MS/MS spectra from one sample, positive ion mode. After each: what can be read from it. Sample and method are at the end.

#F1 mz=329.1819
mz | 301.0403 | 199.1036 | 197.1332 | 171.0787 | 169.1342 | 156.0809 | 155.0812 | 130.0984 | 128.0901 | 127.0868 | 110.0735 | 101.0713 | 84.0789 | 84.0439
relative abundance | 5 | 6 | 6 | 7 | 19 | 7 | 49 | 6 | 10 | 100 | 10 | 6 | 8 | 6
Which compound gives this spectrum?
Tentative composition C14H25N4O5+. RT = 65 s.
Assigned peaks: 199.1036 = C4H15N4O5+ (C10H10 lost); 169.1342 = C9H17N2O+ (C5H8N2O4 lost); 156.0809 = C11H10N+ (C3H15N3O5 lost); 155.0812 = C7H11N2O2+ (C7H14N2O3 lost); 127.0868 = C6H11N2O+; 101.0713 = C4H9N2O+; 84.0439 = C4H6NO+

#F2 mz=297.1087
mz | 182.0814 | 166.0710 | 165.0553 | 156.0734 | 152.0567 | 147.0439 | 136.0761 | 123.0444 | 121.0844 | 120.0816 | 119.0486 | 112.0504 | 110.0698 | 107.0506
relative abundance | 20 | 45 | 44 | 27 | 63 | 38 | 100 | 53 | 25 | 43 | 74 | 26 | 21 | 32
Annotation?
Likely formula C13H16N2O6 ([M+H]+, ion C13H17N2O6+). RT = 65 s.
Assigned peaks: 182.0814 = C9H12NO3+ (C4H5NO3 lost); 166.0710 = C5H12NO5+ (C8H5NO lost); 165.0553 = C9H9O3+ (C4H8N2O3 lost); 147.0439 = C9H7O2+ (C4H10N2O4 lost); 136.0761 = C8H10NO+ (C5H7NO5 lost); 123.0444 = C7H7O2+ (C6H10N2O4 lost); 120.0816 = C8H10N+ (C5H7NO6 lost); 119.0486 = C8H7O+ (C5H10N2O5 lost)
Chance of each structure for C13H16N2O6 [M+H]+: Aspartyltyrosine, NC(CC(=O)O)C(=O)NC(Cc1ccc(O)cc1)C(=O)O (39%); NC(CC(=O)NC(Cc1ccc(O)cc1)C(=O)O)C(=O)O (6%); Tyrosyl-Aspartate, NC(Cc1ccc(O)cc1)C(=O)NC(CC(=O)O)C(=O)O (5%); not listed (50%)

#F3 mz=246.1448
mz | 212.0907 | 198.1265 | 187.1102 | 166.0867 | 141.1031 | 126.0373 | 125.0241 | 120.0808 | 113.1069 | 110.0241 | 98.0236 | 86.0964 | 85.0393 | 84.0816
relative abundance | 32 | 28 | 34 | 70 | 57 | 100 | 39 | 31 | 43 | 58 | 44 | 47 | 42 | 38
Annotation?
Composition C10H20N3O4+; not identified further. This scan alone may not settle the call. RT = 68 s

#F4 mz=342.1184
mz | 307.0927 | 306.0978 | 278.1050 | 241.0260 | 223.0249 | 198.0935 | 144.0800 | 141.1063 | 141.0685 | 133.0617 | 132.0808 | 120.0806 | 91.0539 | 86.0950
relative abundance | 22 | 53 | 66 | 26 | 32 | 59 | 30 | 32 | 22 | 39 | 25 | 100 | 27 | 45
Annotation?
Tentative composition C15H20NO8+. This scan alone may not settle the call. RT = 70 s

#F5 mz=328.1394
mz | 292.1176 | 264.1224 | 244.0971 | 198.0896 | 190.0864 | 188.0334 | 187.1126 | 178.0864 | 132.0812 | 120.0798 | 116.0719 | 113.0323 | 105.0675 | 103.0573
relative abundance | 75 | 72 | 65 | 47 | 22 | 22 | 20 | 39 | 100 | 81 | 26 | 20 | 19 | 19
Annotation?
Tentative composition C15H22NO7+. RT = 72 s.
Assigned peaks: 292.1176 = C15H18NO5+ (2 H2O lost); 264.1224 = C14H18NO4+ (CH2O2 + H2O lost); 244.0971 = C14H14NO3+ (CH8O4 lost); 198.0896 = C10H14O4+•; 190.0864 = C11H12NO2+ (C4H10O5 lost); 187.1126 = C13H15O+ (C2H7NO6 lost); 178.0864 = C10H12NO2+ (C5H10O5 lost); 132.0812 = C9H10N+ (C6H12O7 lost); 120.0798 = C8H10N+

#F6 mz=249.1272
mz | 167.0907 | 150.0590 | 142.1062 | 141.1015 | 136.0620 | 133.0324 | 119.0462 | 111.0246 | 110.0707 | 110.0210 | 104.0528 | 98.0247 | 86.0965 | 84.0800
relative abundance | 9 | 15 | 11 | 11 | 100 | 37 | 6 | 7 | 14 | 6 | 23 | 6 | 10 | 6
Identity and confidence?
Composition C10H21N2O3S+; not identified further. This scan alone may not settle the call. RT = 73 s.
Assigned peaks: 150.0590 = C5H12NO2S+ (C5H9NO lost); 141.1015 = C7H13N2O+ (C3H8O2S lost); 136.0620 = C7H8N2O+•; 133.0324 = C5H9O2S+ (C5H12N2O lost); 104.0528 = C4H10NS+ (C6H11NO3 lost); 86.0965 = C5H12N+ (C5H9NO3S lost); 84.0800 = C5H10N+ (C5H11NO3S lost)

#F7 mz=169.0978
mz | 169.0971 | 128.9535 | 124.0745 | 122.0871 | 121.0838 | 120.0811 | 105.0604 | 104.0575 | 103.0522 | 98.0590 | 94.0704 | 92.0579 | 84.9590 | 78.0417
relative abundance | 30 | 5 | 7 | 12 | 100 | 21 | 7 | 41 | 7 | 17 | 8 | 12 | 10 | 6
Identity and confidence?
Tentative composition C8H13N2O2+. Some main peaks are unassigned, so the spectrum may be mixed. RT = 73 s

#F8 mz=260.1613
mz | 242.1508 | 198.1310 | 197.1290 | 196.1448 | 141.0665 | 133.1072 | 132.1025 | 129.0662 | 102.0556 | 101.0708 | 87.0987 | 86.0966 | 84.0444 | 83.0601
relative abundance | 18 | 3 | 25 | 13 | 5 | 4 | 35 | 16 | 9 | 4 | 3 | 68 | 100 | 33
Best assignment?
[M+H]+ of C11H21N3O4; a weak lead is Gln-Leu, CC(C)CC(NC(=O)C(N)CCC(N)=O)C(=O)O or something close to it. Class: Carboxylic acids and derivatives. RT = 75 s.
Assigned peaks: 242.1508 = C11H20N3O3+ (H2O lost); 197.1290 = C10H17N2O2+ (CH5NO2 lost); 196.1448 = C10H18N3O+ (CH2O2 + H2O lost); 141.0665 = C6H9N2O2+ (C5H13NO2 lost); 132.1025 = C6H14NO2+ (C5H8N2O2 lost); 129.0662 = C5H9N2O2+ (C6H13NO2 lost); 102.0556 = C4H8NO2+ (C7H14N2O2 lost); 86.0966 = C5H12N+ (C6H10N2O4 lost); 84.0444 = C4H6NO+ (C7H16N2O3 lost); 83.0601 = C4H7N2+ (C7H15NO4 lost)
Chance of each structure for C11H21N3O4 [M+H]+: Gln-Leu, CC(C)CC(NC(=O)C(N)CCC(N)=O)C(=O)O (54%); Gln-Ile, CCC(C)C(NC(=O)C(N)CCC(N)=O)C(=O)O (5%); not listed (41%)

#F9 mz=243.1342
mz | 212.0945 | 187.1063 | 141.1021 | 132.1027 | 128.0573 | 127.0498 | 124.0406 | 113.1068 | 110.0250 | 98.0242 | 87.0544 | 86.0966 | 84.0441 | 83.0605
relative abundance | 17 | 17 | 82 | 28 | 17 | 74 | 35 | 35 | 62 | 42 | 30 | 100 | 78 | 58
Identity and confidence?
Tentative composition C11H19N2O4+. RT = 75 s.
Assigned peaks: 141.1021 = C7H13N2O+ (C4H6O3 lost); 132.1027 = C6H14NO2+ (C5H5NO2 lost); 127.0498 = C5H7N2O2+ (C6H12O2 lost); 113.1068 = C6H13N2+ (C5H6O4 lost); 98.0242 = C4H4NO2+ (C7H15NO2 lost); 87.0544 = C3H7N2O+ (C8H12O3 lost); 86.0966 = C5H12N+ (C6H7NO4 lost); 84.0441 = C4H6NO+ (C7H13NO3 lost); 83.0605 = C4H7N2+ (C7H12O4 lost)

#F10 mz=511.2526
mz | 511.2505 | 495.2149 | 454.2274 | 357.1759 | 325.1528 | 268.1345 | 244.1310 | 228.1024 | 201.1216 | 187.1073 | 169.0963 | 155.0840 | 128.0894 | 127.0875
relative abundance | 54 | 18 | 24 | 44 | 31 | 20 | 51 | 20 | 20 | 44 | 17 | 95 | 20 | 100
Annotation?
[M+H]+ of C22H34N6O8; a weak lead is CC(NC(=O)C1CCCN1C(=O)CNC(=O)C1CC(O)CN1C(=O)C1CCCN1C(=O)CN)C(=O)O or something close to it. This scan alone may not settle the call. RT = 76 s.
Assigned peaks: 511.2505 = C22H35N6O8+ (precursor); 454.2274 = C20H32N5O7+ (C2H3NO lost); 357.1759 = C15H25N4O6+ (C7H10N2O2 lost); 325.1528 = C19H21N2O3+ (C3H14N4O5 lost); 268.1345 = C17H18NO2+; 228.1024 = C14H14NO2+; 187.1073 = C8H15N2O3+; 169.0963 = C8H13N2O2+; 127.0875 = C6H11N2O+
Chance of each structure for C22H34N6O8 [M+H]+: CC(NC(=O)C1CCCN1C(=O)CNC(=O)C1CC(O)CN1C(=O)C1CCCN1C(=O)CN)C(=O)O (28%); not listed (72%)

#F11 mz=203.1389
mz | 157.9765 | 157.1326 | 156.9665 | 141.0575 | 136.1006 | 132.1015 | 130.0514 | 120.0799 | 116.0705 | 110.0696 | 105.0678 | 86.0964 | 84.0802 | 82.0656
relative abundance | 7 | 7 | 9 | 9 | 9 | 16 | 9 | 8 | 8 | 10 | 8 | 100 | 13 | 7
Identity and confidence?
Likely formula C9H18N2O3 ([M+H]+, ion C9H19N2O3+). Class: Carboxylic acids and derivatives. RT = 77 s.
Assigned peaks: 157.1326 = C8H17N2O+ (CH2O2 lost); 132.1015 = C6H14NO2+ (C3H5NO lost); 120.0799 = C8H10N+ (CH9NO3 lost); 116.0705 = C5H10NO2+ (C4H9NO lost); 86.0964 = C5H12N+ (C4H7NO3 lost); 84.0802 = C5H10N+ (C4H9NO3 lost); 82.0656 = C5H8N+ (C4H11NO3 lost)
Chance of each structure for C9H18N2O3 [M+H]+: Ala-Ile, CCC(C)C(NC(=O)C(C)N)C(=O)O (6%); Ala-Leu, CC(C)CC(NC(=O)C(C)N)C(=O)O (6%); Leu-ala, CC(C)CC(N)C(=O)NC(C)C(=O)O (3%); not listed (85%)

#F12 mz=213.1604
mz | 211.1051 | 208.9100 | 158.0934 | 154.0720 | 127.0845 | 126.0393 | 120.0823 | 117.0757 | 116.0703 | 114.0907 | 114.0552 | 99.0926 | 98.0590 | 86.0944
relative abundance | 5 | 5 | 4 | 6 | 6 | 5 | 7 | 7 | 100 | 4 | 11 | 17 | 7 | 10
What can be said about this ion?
Tentative composition C11H21N2O2+. RT = 77 s.
Assigned peaks: 116.0703 = C5H10NO2+ (C6H11N lost); 114.0907 = C6H12NO+ (C5H9NO lost); 114.0552 = C5H8NO2+ (C6H13N lost); 99.0926 = C5H11N2+ (C6H10O2 lost); 98.0590 = C5H8NO+ (C6H13NO lost)

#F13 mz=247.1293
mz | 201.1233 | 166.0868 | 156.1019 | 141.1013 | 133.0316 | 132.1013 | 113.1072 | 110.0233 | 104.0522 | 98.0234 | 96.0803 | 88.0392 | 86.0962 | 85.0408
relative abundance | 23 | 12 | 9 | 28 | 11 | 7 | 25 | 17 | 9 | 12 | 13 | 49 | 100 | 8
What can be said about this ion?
[M+H]+ of C10H18N2O5; a weak lead is aspartylleucine, CC(C)CC(NC(=O)C(N)CC(=O)O)C(=O)O or something close to it. RT = 78 s.
Assigned peaks: 201.1233 = C9H17N2O3+ (CH2O2 lost); 166.0868 = C9H12NO2+ (CH7NO3 lost); 156.1019 = C8H14NO2+ (C2H5NO3 lost); 141.1013 = C7H13N2O+ (C3H6O4 lost); 132.1013 = C6H14NO2+ (C4H5NO3 lost); 113.1072 = C6H13N2+ (C4H6O5 lost); 110.0233 = C5H4NO2+ (C5H15NO3 lost); 98.0234 = C4H4NO2+ (C6H15NO3 lost); 96.0803 = C6H10N+ (C4H9NO5 lost); 88.0392 = C3H6NO2+ (C7H13NO3 lost); 86.0962 = C5H12N+ (C5H7NO5 lost)
Chance of each structure for C10H18N2O5 [M+H]+: aspartylleucine, CC(C)CC(NC(=O)C(N)CC(=O)O)C(=O)O (61%); Asp-Ile, CCC(C)C(NC(=O)C(N)CC(=O)O)C(=O)O (8%); not listed (31%)

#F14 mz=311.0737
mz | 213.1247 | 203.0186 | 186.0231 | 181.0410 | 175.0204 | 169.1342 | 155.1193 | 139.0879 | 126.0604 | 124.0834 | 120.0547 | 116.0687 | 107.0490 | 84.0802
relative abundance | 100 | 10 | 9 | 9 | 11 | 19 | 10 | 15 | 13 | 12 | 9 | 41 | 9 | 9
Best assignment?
Tentative composition C12H16NaO8+. This ion alone may not settle the call. Some main peaks are unassigned, so the spectrum may be mixed. RT = 78 s

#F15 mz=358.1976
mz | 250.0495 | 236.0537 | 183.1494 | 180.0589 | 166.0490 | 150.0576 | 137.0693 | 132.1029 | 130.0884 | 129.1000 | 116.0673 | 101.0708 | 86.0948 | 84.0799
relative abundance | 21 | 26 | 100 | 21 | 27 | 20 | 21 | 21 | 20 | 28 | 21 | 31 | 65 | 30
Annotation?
Tentative composition C16H28N3O6+. RT = 79 s

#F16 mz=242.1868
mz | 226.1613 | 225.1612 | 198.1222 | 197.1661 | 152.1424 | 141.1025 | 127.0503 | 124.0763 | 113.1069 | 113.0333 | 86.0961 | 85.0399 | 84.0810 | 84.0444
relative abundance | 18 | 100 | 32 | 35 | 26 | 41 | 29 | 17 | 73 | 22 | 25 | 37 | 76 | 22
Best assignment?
Likely formula C12H23N3O2 ([M+H]+, ion C12H24N3O2+). RT = 79 s.
Assigned peaks: 152.1424 = C10H18N+ (C2H6N2O2 lost); 141.1025 = C7H13N2O+ (C5H11NO lost); 127.0503 = C5H7N2O2+ (C7H17N lost); 124.0763 = C7H10NO+ (C5H14N2O lost); 113.1069 = C6H13N2+ (C6H11NO2 lost); 86.0961 = C5H12N+ (C7H12N2O2 lost); 85.0399 = C3H5N2O+ (C9H19NO lost); 84.0810 = C5H10N+ (C7H14N2O2 lost); 84.0444 = C4H6NO+ (C8H18N2O lost)
Chance of each structure for C12H23N3O2 [M+H]+: 3-(4-aminobutyl)-6-(2-methylpropyl)piperazine-2,5-dione, CC(C)CC1NC(=O)C(CCCCN)NC1=O (27%); 3-(4-aminobutyl)-6-[(2S)-butan-2-yl]piperazine-2,5-dione, CCC(C)C1NC(=O)C(CCCCN)NC1=O (in silico) (8%); not listed (65%)

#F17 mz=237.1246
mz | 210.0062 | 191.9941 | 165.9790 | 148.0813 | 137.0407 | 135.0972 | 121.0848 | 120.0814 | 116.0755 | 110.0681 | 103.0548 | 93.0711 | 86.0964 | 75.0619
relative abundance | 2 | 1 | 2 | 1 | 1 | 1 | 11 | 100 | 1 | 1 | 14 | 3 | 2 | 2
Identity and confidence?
Likely formula C12H16N2O3 ([M+H]+, ion C12H17N2O3+). This scan alone may not settle the call. RT = 83 s.
Assigned peaks: 120.0814 = C8H10N+ (C4H7NO3 lost); 103.0548 = C8H7+ (C4H10N2O3 lost)

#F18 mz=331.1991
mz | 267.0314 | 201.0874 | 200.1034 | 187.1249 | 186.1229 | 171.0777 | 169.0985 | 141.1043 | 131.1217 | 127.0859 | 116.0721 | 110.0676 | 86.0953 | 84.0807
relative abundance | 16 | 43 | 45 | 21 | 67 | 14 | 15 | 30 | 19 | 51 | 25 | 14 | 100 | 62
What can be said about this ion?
Composition C14H27N4O5+; not identified further. This scan alone may not settle the call. RT = 83 s

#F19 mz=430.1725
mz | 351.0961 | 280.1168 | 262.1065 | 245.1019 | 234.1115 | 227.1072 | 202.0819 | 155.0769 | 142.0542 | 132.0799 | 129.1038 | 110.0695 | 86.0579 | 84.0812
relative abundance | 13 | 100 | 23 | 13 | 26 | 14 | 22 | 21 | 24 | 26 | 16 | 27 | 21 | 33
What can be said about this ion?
Likely formula C19H27NO10 ([M+H]+, ion C19H28NO10+). This scan alone may not settle the call. RT = 84 s.
Assigned peaks: 351.0961 = C16H17NO8+•; 280.1168 = C14H18NO5+ (C5H10O5 lost); 262.1065 = C14H16NO4+ (C5H12O6 lost); 245.1019 = C11H17O6+ (C8H11NO4 lost); 234.1115 = C13H16NO3+ (C6H12O7 lost); 227.1072 = C15H15O2+; 132.0799 = C9H10N+; 84.0812 = C5H10N+

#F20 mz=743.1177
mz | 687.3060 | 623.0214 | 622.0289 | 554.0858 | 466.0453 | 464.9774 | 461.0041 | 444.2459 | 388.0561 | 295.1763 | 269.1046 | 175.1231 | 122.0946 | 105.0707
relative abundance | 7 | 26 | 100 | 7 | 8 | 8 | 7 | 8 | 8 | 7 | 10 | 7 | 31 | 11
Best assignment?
Low-mass fragments fit 105.0707 C8H9+. No formula scored well. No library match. RT = 84 s

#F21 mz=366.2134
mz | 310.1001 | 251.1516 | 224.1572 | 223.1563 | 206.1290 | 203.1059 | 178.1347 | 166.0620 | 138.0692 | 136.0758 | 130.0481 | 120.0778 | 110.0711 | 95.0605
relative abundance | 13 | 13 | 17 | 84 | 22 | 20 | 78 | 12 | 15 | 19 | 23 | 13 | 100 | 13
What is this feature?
Tentative composition C17H28N5O4+. RT = 87 s.
Assigned peaks: 223.1563 = C11H19N4O+ (C6H9NO3 lost); 206.1290 = C11H16N3O+ (C6H12N2O3 lost); 203.1059 = C13H15O2+ (C4H13N5O2 lost); 178.1347 = C10H16N3+ (C7H12N2O4 lost); 166.0620 = C7H8N3O2+; 136.0758 = C8H10NO+; 110.0711 = C5H8N3+; 95.0605 = C5H7N2+
Chance of each structure for C17H27N5O4 [M+H]+: CCC(C)C(N)C(=O)NC(Cc1cnc[nH]1)C(=O)N1CCCC1C(=O)O (15%); CCC(C)C(NC(=O)C(N)Cc1cnc[nH]1)C(=O)N1CCCC1C(=O)O (13%); CC(C)CC(NC(=O)C(N)Cc1cnc[nH]1)C(=O)N1CCCC1C(=O)O (6%); CC(C)CC(N)C(=O)NC(Cc1cnc[nH]1)C(=O)N1CCCC1C(=O)O (6%); CC(C)CC(NC(=O)C(Cc1cnc[nH]1)NC(=O)C1CCCN1)C(=O)O (5%); not listed (55%)

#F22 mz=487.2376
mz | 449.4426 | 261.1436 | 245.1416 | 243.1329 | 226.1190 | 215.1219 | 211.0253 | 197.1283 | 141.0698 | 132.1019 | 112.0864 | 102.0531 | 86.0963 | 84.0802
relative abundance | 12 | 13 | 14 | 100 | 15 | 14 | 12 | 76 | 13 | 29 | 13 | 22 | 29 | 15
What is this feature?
Low-mass fragments fit 141.0698 C11H9+, 112.0864 C5H10N3+, 86.0963 C5H12N+, 84.0802 C5H10N+. Possible markers: 86.0963 (leucine or isoleucine immonium), 84.0802 (lysine or pipecolate immonium). No formula scored well. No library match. RT = 88 s

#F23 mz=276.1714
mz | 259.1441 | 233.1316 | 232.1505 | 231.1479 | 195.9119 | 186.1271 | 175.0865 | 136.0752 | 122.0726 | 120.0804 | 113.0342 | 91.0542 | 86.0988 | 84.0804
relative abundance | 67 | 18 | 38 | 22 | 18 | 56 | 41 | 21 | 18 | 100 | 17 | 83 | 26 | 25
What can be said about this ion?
Likely formula C15H21N3O2 ([M+H]+, ion C15H22N3O2+). RT = 88 s.
Assigned peaks: 259.1441 = C15H19N2O2+ (NH3 lost); 231.1479 = C14H19N2O+ (CH3NO lost); 186.1271 = C13H16N+ (C2H6N2O2 lost); 175.0865 = C10H11N2O+ (C5H11NO lost); 136.0752 = C8H10NO+ (C7H12N2O lost); 122.0726 = C8H10O+•; 120.0804 = C8H10N+ (C7H12N2O2 lost); 113.0342 = C4H5N2O2+ (C11H17N lost); 91.0542 = C7H7+ (C8H15N3O2 lost); 84.0804 = C5H10N+ (C10H12N2O2 lost)
Chance of each structure: 3-(4-aminobutyl)-6-benzylpiperazine-2,5-dione, NCCCCC1NC(=O)C(Cc2ccccc2)NC1=O as [M+H]+ (21%); phenylalanyllysine, NCCCCC(NC(=O)C(N)Cc1ccccc1)C(=O)O as [M+H-H2O]+ (5%); not listed (74%)

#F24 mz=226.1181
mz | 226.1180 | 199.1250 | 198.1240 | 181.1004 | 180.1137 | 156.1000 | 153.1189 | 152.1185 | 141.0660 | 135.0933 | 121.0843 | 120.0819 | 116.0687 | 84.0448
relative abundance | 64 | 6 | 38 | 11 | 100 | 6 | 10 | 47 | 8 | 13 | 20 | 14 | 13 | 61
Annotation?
Likely formula C10H15N3O3 ([M+H]+, ion C10H16N3O3+). RT = 89 s.
Assigned peaks: 226.1180 = C10H16N3O3+ (precursor); 198.1240 = C9H16N3O2+ (CO lost); 180.1137 = C9H14N3O+ (CH2O2 lost); 152.1185 = C8H14N3+ (C2H2O3 lost); 141.0660 = C6H9N2O2+ (C4H7NO lost); 84.0448 = C4H6NO+ (C6H10N2O2 lost)

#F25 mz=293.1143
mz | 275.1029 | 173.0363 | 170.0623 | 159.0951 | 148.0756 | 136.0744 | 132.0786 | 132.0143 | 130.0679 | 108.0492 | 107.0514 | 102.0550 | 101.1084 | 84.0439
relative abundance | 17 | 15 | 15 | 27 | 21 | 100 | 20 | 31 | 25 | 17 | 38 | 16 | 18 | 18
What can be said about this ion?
Tentative composition C14H17N2O5+. This scan alone may not settle the call. Some main peaks are unassigned, so the spectrum may be mixed. RT = 91 s

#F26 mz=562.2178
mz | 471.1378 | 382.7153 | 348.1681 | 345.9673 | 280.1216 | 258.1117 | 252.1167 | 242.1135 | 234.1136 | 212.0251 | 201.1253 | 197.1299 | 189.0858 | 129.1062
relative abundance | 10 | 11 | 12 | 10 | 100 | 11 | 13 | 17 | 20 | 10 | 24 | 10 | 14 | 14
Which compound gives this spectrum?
Tentative composition C28H33N3NaO8+. This ion alone may not settle the call. RT = 91 s.
Assigned peaks: 348.1681 = C19H23N3NaO2+; 258.1117 = C15H16NO3+; 234.1136 = C13H16NO3+; 201.1253 = C12H18NaO+; 189.0858 = C7H13N2O4+

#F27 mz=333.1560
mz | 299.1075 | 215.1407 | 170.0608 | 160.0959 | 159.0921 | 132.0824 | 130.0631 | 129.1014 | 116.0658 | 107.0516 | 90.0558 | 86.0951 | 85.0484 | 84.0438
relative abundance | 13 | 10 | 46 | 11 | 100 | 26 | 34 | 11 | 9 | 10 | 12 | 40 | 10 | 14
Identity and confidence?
Likely formula C16H20N4O4 ([M+H]+, ion C16H21N4O4+). RT = 93 s.
Assigned peaks: 170.0608 = C11H8NO+ (C5H13N3O3 lost); 159.0921 = C10H11N2+ (C6H10N2O4 lost); 129.1014 = C6H13N2O+; 90.0558 = C3H8NO2+; 84.0438 = C4H6NO+
Chance of each structure for C16H20N4O4 [M+H]+: tryptophylglutamine, NC(=O)CCC(NC(=O)C(N)Cc1c[nH]c2ccccc12)C(=O)O (22%); Glutaminyl-tryptophan, NC(=O)CCC(N)C(=O)NC(Cc1c[nH]c2ccccc12)C(=O)O (10%); not listed (68%)

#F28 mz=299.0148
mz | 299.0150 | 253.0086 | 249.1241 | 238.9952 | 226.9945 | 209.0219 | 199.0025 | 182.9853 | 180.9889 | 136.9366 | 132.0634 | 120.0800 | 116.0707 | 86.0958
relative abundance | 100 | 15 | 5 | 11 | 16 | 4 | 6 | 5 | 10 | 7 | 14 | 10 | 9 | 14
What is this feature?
Mass differences fit CH2O2 to 253.0086. Low-mass fragments fit 86.0958 C5H12N+. Possible markers: 86.0958 (leucine or isoleucine immonium). No formula scored well. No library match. RT = 94 s

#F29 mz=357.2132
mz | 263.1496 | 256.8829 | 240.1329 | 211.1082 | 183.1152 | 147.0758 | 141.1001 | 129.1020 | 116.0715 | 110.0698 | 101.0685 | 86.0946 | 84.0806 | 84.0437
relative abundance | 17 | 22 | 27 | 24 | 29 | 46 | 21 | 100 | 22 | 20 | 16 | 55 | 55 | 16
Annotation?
[M+H]+ of C16H28N4O5; a weak lead is Ile-Pro-Gln, CCC(C)C(N)C(=O)N1CCCC1C(=O)NC(CCC(N)=O)C(=O)O or something close to it. This scan alone may not settle the call. RT = 94 s.
Assigned peaks: 263.1496 = C13H19N4O2+ (C3H10O3 lost); 240.1329 = C11H18N3O3+ (C5H11NO2 lost); 211.1082 = C10H15N2O3+ (C6H14N2O2 lost); 147.0758 = C5H11N2O3+; 129.1020 = C6H13N2O+; 116.0715 = C5H10NO2+; 84.0806 = C5H10N+; 84.0437 = C4H6NO+
Chance of each structure for C16H28N4O5 [M+H]+: Ile-Pro-Gln, CCC(C)C(N)C(=O)N1CCCC1C(=O)NC(CCC(N)=O)C(=O)O (35%); Leu-Pro-Gln, CC(C)CC(N)C(=O)N1CCCC1C(=O)NC(CCC(N)=O)C(=O)O (18%); not listed (47%)

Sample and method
Organism or sample type: Bacteroides salyersiae
MS platform: maXis
Sample: time: 72 h anaerobic incubation; medium: fecal culture medium with bile salts; method: polar C18 reverse phase, positive ESI, maXis Q-ToF; strain: Bacteroides salyersiae CL02T12C01; material: bacterial culture; extract: methanol
Project: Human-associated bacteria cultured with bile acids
